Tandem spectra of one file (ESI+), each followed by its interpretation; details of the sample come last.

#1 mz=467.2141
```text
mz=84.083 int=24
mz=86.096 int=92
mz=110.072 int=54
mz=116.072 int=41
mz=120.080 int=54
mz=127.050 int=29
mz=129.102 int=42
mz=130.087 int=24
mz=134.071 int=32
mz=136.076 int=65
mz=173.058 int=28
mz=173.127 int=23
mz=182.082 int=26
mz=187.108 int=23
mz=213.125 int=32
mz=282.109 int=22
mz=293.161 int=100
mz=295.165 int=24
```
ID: Fragments with one fitting formula: 116.072 C5H10NO2+, 86.096 C5H12N+. Possible markers: 86.096 (leucine or isoleucine immonium). Observed at 183 s.

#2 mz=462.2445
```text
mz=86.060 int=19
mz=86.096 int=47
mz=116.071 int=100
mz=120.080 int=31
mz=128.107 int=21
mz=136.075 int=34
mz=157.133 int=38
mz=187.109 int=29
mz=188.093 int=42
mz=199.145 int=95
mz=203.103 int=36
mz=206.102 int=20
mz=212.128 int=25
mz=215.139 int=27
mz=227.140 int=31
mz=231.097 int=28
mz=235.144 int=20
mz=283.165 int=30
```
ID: Ion C20H36N3O9+, likely [M+H]+ of C20H35N3O9; structure open. Observed at 185 s.
Fragment ions: 86.060 C4H8NO+ | 86.096 C5H12N+ | 116.071 C5H10NO2+ | 120.080 C8H10N+ | 128.107 C7H14NO+ | 136.075 C8H10NO+ | 157.133 C8H17N2O+ | 187.109 C8H15N2O3+ | 188.093 C8H14NO4+ | 199.145 C10H19N2O2+ | 203.103 C8H15N2O4+ | 206.102 C8H16NO5+ | 212.128 C11H18NO3+ | 215.139 C10H19N2O3+ | 227.140 C11H19N2O3+ | 231.097 C9H15N2O5+ | 235.144 C13H19N2O2+ | 283.165 C14H23N2O4+ loss of C6H13NO5

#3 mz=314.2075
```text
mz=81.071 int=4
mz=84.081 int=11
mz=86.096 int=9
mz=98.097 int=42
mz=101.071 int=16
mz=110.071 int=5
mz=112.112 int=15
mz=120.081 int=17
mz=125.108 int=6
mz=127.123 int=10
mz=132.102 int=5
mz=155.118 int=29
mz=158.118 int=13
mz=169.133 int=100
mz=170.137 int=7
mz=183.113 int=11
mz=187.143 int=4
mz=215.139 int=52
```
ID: Fragments with one fitting formula: 127.123 C7H15N2+, 125.108 C7H13N2+, 120.081 C8H10N+, 112.112 C7H14N+, 101.071 C4H9N2O+, 98.097 C6H12N+, 86.096 C5H12N+, 84.081 C5H10N+. Possible markers: 120.081 (phenylalanine immonium). Formula candidates: C15H28N3O4+ (score 0.20, explains 94%). Observed at 188 s.

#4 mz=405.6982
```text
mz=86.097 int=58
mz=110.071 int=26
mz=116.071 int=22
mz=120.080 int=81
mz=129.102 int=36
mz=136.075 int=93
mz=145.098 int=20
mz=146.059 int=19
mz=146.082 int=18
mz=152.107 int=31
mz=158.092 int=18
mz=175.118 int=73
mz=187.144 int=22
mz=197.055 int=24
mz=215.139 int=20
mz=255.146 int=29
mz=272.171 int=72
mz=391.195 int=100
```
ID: Fragments with one fitting formula: 120.080 C8H10N+, 116.071 C5H10NO2+, 86.097 C5H12N+. Possible markers: 120.080 (phenylalanine immonium). Observed at 189 s.

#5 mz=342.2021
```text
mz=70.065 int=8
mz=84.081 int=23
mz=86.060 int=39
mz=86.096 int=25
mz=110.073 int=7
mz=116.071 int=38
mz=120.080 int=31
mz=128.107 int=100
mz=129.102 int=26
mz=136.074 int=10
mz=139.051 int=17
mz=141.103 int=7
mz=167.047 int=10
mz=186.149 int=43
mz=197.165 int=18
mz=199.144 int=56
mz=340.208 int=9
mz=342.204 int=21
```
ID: Tentative composition C16H28N3O5+. This ion alone may not settle the call. Observed at 190 s.
Fragment ions: 70.065 C4H8N+ | 84.081 C5H10N+ | 86.060 C4H8NO+ | 86.096 C5H12N+ | 116.071 C5H10NO2+ | 120.080 C8H10N+ | 128.107 C7H14NO+ | 129.102 C6H13N2O+ | 139.051 C6H7N2O2+ | 141.103 C7H13N2O+ | 186.149 C10H20NO2+ loss of C6H8N2O3 | 197.165 C11H21N2O+ loss of C5H7NO4 | 199.144 C10H19N2O2+ loss of C6H9NO3 | 342.204 C16H28N3O5+ precursor

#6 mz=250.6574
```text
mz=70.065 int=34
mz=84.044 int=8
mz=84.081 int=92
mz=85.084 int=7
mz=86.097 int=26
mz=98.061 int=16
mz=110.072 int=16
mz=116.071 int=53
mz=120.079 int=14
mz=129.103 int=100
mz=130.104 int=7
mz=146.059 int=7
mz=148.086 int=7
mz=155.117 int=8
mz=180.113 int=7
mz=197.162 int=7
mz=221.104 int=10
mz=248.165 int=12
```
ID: Unknown. Observed at 192 s.

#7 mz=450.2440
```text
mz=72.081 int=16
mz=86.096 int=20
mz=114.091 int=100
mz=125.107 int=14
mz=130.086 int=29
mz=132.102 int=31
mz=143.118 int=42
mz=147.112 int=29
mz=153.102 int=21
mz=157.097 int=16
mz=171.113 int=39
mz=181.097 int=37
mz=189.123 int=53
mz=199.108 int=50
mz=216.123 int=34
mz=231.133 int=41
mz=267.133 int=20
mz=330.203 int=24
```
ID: Fragments with one fitting formula: 125.107 C7H13N2+, 86.096 C5H12N+, 72.081 C4H10N+. Possible markers: 86.096 (leucine or isoleucine immonium). Observed at 193 s.

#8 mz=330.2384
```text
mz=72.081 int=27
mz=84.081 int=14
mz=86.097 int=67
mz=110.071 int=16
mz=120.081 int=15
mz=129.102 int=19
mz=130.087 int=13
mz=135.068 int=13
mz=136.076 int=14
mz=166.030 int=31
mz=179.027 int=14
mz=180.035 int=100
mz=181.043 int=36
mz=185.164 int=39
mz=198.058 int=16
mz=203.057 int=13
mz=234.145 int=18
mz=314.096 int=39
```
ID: Ion C16H32N3O4+, likely [M+H]+ of C16H31N3O4; structure open. A better scan would help confirm this. Observed at 195 s.
Fragment ions: 72.081 C4H10N+ | 84.081 C5H10N+ | 86.097 C5H12N+ | 110.071 C5H8N3+ | 120.081 C8H10N+ | 129.102 C6H13N2O+ | 130.087 C6H12NO2+ | 136.076 C8H10NO+ loss of C8H22N2O3 | 185.164 C10H21N2O+ loss of C6H11NO3 | 234.145 C9H20N3O4+ loss of C7H12

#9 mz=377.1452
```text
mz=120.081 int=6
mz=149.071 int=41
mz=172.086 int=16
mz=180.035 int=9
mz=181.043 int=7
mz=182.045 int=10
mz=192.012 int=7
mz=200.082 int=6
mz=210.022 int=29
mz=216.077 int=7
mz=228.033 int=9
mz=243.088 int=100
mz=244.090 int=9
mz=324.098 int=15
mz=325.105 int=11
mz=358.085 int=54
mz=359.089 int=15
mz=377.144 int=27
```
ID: Tentatively Riboflavin, Cc1cc2nc3c(=O)[nH]c(=O)nc-3n(CC(O)C(O)C(O)CO)c2cc1C (C17H20N4O6, [M+H]+). Observed at 198 s.
Candidates for C17H20N4O6 [M+H]+, with the chance of each: Riboflavin, Cc1cc2nc3c(=O)[nH]c(=O)nc-3n(CC(O)C(O)C(O)CO)c2cc1C (0.58) | Cc1ccc2c(nc3c(=O)[nH]c(=O)nc-3n2CC(O)C(O)C(O)CO)c1C (0.09) | other (0.33)
Fragment ions: 120.081 C8H10N+ | 149.071 C8H9N2O+ | 172.086 C10H10N3+ | 182.045 C8H8NO4+ loss of C9H13N3O2 | 200.082 C11H10N3O+ loss of C6H11NO5 | 216.077 C11H10N3O2+ loss of C6H11NO4 | 324.098 C17H14N3O4+ loss of 2 H2O + NH3 | 377.144 C17H21N4O6+ precursor

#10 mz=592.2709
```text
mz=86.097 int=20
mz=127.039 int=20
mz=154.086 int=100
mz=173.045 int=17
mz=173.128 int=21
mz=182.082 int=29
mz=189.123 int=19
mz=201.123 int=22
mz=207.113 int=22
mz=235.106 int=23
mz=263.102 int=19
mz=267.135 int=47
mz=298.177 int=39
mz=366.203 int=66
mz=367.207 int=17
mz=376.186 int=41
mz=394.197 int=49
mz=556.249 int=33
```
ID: Neutral losses: 2 H2O to 556.249. Fragments with one fitting formula: 86.097 C5H12N+. Possible markers: 86.097 (leucine or isoleucine immonium). Formula candidates: C25H42N3O13+ (score 0.17, explains 100%). Observed at 199 s.

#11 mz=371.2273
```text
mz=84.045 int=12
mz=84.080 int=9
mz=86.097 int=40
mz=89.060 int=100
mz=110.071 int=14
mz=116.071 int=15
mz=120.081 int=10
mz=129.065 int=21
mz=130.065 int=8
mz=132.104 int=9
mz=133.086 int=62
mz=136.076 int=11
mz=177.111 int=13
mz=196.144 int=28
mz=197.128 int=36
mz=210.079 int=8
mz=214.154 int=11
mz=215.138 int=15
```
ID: Fragments with one fitting formula: 130.065 C9H8N+, 120.081 C8H10N+, 116.071 C5H10NO2+, 89.060 C4H9O2+, 86.097 C5H12N+, 84.080 C5H10N+, 84.045 C4H6NO+. Possible markers: 89.060 (polyethylene glycol unit), 86.097 (leucine or isoleucine immonium). Observed at 200 s.

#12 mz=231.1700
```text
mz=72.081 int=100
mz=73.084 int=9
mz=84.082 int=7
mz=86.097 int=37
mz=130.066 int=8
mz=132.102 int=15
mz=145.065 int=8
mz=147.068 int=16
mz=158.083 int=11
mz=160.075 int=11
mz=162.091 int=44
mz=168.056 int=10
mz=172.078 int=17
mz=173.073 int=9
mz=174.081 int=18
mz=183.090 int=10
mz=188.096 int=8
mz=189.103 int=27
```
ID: Ion C11H23N2O3+, likely [M+H]+ of C11H22N2O3; structure open. Much of the strong signal is not assigned to this ion. Observed at 204 s.

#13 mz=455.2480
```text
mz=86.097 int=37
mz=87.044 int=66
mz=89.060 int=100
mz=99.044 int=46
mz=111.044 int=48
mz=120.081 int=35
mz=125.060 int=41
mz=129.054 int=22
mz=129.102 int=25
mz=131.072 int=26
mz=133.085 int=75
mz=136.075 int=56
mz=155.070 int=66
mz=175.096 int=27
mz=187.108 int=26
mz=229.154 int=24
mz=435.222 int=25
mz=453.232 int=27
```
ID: Fragments with one fitting formula: 120.081 C8H10N+, 89.060 C4H9O2+, 87.044 C4H7O2+, 86.097 C5H12N+. Possible markers: 120.081 (phenylalanine immonium), 89.060 (polyethylene glycol unit), 86.097 (leucine or isoleucine immonium). Observed at 206 s.

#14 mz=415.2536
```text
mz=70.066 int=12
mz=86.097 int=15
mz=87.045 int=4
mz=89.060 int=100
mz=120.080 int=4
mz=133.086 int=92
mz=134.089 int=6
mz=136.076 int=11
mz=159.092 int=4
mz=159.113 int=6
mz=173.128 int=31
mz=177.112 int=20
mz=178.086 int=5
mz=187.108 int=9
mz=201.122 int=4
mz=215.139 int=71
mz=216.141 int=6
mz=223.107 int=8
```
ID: Fragments with one fitting formula: 89.060 C4H9O2+, 86.097 C5H12N+, 70.066 C4H8N+. Possible markers: 89.060 (polyethylene glycol unit). Observed at 208 s.

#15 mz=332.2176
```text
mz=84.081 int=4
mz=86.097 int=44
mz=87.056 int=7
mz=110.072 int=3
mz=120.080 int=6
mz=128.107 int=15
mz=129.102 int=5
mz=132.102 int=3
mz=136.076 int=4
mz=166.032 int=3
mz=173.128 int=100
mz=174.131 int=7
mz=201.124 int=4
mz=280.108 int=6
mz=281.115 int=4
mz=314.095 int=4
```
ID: [M+H]+ of C15H29N3O5; a weak lead is Ser-Ile-Leu, CCC(C)C(NC(=O)C(N)CO)C(=O)NC(CC(C)C)C(=O)O or something close to it. Class: Carboxylic acids and derivatives. Observed at 208 s.
Candidates for C15H29N3O5 [M+H]+, with the chance of each: Ser-Ile-Ile, CCC(C)C(NC(=O)C(NC(=O)C(N)CO)C(C)CC)C(=O)O (0.16) | Ser-Ile-Leu, CCC(C)C(NC(=O)C(N)CO)C(=O)NC(CC(C)C)C(=O)O (0.10) | Ser-Leu-Leu, CC(C)CC(NC(=O)C(CC(C)C)NC(=O)C(N)CO)C(=O)O (0.04) | Ser-Leu-Ile, CCC(C)C(NC(=O)C(CC(C)C)NC(=O)C(N)CO)C(=O)O (0.04) | other (0.66)
Fragment ions: 84.081 C5H10N+ | 86.097 C5H12N+ | 87.056 C3H7N2O+ | 120.080 C8H10N+ | 128.107 C7H14NO+ | 129.102 C6H13N2O+ | 173.128 C8H17N2O2+ loss of C7H13NO3 | 201.124 C9H17N2O3+ loss of C6H13NO2

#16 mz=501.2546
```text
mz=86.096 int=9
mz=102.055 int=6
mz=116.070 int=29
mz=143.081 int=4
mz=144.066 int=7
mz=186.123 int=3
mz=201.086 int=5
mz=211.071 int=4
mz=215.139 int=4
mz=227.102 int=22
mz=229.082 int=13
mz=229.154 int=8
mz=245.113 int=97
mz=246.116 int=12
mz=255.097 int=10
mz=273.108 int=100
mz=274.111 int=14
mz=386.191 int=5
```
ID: Ion C22H37N4O9+, likely [M+H]+ of C22H36N4O9; structure open. Observed at 211 s.
Candidates for C22H36N4O9 [M+H]+, with the chance of each: CCC(C)C(NC(=O)C(CCC(=O)O)NC(=O)C(NC(C)=O)C(C)O)C(=O)N1CCCC1C(=O)O (in silico) (0.12) | other (0.88)
Fragment ions: 86.096 C5H12N+ | 102.055 C4H8NO2+ | 116.070 C5H10NO2+ | 144.066 C6H10NO3+ | 201.086 C8H13N2O4+ | 211.071 C9H11N2O4+ | 215.139 C10H19N2O3+ | 227.102 C10H15N2O4+ | 229.082 C9H13N2O5+ | 229.154 C11H21N2O3+ | 245.113 C10H17N2O5+ | 255.097 C11H15N2O5+ | 273.108 C11H17N2O6+ | 386.191 C17H28N3O7+ loss of C5H9NO2

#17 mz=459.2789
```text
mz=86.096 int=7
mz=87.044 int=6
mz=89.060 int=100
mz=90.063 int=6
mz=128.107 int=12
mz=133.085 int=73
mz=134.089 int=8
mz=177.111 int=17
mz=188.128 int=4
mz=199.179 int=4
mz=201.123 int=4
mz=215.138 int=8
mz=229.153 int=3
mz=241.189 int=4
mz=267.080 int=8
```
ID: [M+H]+ of C20H42O11, probably decaethylene glycol, OCCOCCOCCOCCOCCOCCOCCOCCOCCOCCO. Class: Organooxygen compounds. A better scan would help confirm this. Observed at 217 s.
Candidates for C20H42O11 [M+H]+, with the chance of each: decaethylene glycol, OCCOCCOCCOCCOCCOCCOCCOCCOCCOCCO (0.79) | other (0.21)
Fragment ions: 87.044 C4H7O2+ | 89.060 C4H9O2+ (piece *CCOCCO) | 133.085 C6H13O3+ (piece *CCOCCOCCO) | 177.111 C8H17O4+ (piece *CCOCCOCCOCCO)

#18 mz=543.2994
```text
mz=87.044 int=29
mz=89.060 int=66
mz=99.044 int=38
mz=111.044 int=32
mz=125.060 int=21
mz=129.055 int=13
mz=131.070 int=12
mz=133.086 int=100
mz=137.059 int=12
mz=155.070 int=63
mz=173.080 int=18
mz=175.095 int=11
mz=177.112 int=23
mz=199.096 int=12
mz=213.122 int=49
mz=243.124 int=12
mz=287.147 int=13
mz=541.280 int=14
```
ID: Ion C24H47O13+, likely [M+H]+ of C24H46O13; structure open. Observed at 220 s.
Candidates for C24H46O13 [M+H]+, with the chance of each: OCCOCCOCCOCCOCCOC1COC2C(OCCOCCOCCOCCO)COC12 (in silico) (0.09) | O=C(O)CCCCC(=O)OCCOCCOCCOCCOCCOCCOCCOCCOCCO (0.04) | other (0.87)
Fragment ions: 87.044 C4H7O2+ | 89.060 C4H9O2+ | 99.044 C5H7O2+ | 111.044 C6H7O2+ | 125.060 C7H9O2+ | 129.055 C6H9O3+ | 131.070 C6H11O3+ | 133.086 C6H13O3+ | 137.059 C8H9O2+ | 155.070 C8H11O3+ | 173.080 C8H13O4+ | 175.095 C8H15O4+ | 177.112 C8H17O4+ | 199.096 C10H15O4+ | 243.124 C12H19O5+ | 287.147 C14H23O6+

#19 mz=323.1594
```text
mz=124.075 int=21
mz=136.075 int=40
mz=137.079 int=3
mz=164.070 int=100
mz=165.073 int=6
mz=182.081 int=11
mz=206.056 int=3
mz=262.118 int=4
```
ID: Tentative composition C16H23N2O5+. Observed at 220 s.
Fragment ions: 124.075 C7H10NO+ loss of C9H13NO4 | 136.075 C8H10NO+ loss of C8H13NO4 | 164.070 C9H10NO2+ loss of C7H13NO3 | 182.081 C9H12NO3+ loss of C7H11NO2

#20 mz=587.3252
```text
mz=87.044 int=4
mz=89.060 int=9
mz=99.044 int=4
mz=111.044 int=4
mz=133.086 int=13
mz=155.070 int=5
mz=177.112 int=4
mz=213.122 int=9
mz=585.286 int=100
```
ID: The ion is C26H51O14+. A better scan would help confirm this. Much of the strong signal is not assigned to this ion. Observed at 228 s.

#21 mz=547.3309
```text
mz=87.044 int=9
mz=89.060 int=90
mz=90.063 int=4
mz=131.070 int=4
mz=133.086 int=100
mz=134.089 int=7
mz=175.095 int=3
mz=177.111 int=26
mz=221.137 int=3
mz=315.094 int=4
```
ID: [M+H]+ of C24H50O13, probably dodecaethylene glycol, OCCOCCOCCOCCOCCOCCOCCOCCOCCOCCOCCOCCO. Observed at 229 s.
Candidates for C24H50O13 [M+H]+, with the chance of each: dodecaethylene glycol, OCCOCCOCCOCCOCCOCCOCCOCCOCCOCCOCCOCCO (0.83) | other (0.17)
Fragment ions: 87.044 C4H7O2+ | 89.060 C4H9O2+ (piece *CCOCCO) | 131.070 C6H11O3+ | 133.086 C6H13O3+ (piece *CCOCCOCCO) | 177.111 C8H17O4+ (piece *CCOCCOCCOCCO)

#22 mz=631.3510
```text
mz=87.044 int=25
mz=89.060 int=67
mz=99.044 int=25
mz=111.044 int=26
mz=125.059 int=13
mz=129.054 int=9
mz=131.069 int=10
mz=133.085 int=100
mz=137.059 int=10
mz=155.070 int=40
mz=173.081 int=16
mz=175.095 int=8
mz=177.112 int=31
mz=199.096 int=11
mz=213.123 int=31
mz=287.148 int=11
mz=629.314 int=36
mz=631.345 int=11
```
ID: Ion C28H55O15+, likely [M+H]+ of C28H54O15; structure open. Observed at 232 s.
Candidates for C28H54O15 [M+H]+, with the chance of each: OCCOCCOCCOCCOCCOCCOC1COC2C(OCCOCCOCCOCCOCCO)COC12 (in silico) (0.05) | O=C(O)CCCCC(=O)OCCOCCOCCOCCOCCOCCOCCOCCOCCOCCOCCO (0.04) | O=C(CCCCC(=O)OCCOCCOCCOCCOCCOCCO)OCCOCCOCCOCCOCCO (in silico) (0.03) | other (0.88)
Fragment ions: 87.044 C4H7O2+ | 89.060 C4H9O2+ | 99.044 C5H7O2+ | 111.044 C6H7O2+ | 125.059 C7H9O2+ | 129.054 C6H9O3+ | 131.069 C6H11O3+ | 133.085 C6H13O3+ | 137.059 C8H9O2+ | 155.070 C8H11O3+ | 173.081 C8H13O4+ | 175.095 C8H15O4+ | 177.112 C8H17O4+ | 199.096 C10H15O4+ | 287.148 C14H23O6+

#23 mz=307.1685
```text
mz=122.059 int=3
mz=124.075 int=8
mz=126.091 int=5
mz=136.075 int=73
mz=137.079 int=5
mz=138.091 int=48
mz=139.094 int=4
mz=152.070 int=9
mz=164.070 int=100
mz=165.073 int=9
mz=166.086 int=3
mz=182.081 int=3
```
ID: Formula candidates: C13H27N2O4S+ (score 0.15, explains 85%). Observed at 234 s.

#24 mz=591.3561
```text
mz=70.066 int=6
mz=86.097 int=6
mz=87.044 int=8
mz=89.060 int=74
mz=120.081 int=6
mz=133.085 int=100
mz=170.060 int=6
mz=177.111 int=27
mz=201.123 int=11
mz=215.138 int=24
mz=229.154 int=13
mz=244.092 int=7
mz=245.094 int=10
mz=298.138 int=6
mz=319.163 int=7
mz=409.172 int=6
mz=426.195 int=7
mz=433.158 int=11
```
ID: [M+H]+ of C26H54O14, probably HO-PEG13-OH, OCCOCCOCCOCCOCCOCCOCCOCCOCCOCCOCCOCCOCCO. Observed at 235 s.
Candidates for C26H54O14 [M+H]+, with the chance of each: HO-PEG13-OH, OCCOCCOCCOCCOCCOCCOCCOCCOCCOCCOCCOCCOCCO (0.78) | other (0.22)
Fragment ions: 87.044 C4H7O2+ | 89.060 C4H9O2+ (piece *CCOCCO) | 133.085 C6H13O3+ (piece *CCOCCOCCO) | 177.111 C8H17O4+ (piece *CCOCCOCCOCCO) | 245.094 C18H13O+

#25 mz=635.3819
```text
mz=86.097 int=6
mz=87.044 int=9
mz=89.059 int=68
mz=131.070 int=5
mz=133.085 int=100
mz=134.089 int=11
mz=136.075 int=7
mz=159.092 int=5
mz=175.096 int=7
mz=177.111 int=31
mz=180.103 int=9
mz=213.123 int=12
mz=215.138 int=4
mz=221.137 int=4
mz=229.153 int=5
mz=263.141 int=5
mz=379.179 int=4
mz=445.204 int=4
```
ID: Tentatively HO-PEG14-OH, OCCOCCOCCOCCOCCOCCOCCOCCOCCOCCOCCOCCOCCOCCO (C28H58O15, [M+H]+). Observed at 240 s.
Candidates for C28H58O15 [M+H]+, with the chance of each: HO-PEG14-OH, OCCOCCOCCOCCOCCOCCOCCOCCOCCOCCOCCOCCOCCOCCO (0.63) | other (0.37)
Fragment ions: 87.044 C4H7O2+ | 89.059 C4H9O2+ | 131.070 C6H11O3+ | 133.085 C6H13O3+ | 175.096 C8H15O4+ | 177.111 C8H17O4+ | 221.137 C10H21O5+ | 263.141 C19H19O+

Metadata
Sample origin: Homo sapiens
MS platform: maXis
Study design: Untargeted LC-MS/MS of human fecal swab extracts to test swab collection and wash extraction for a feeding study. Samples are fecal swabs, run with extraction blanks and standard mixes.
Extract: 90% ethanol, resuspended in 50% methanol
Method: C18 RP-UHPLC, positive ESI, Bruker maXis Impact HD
Material: feces (swab extract)
Project: feeding study
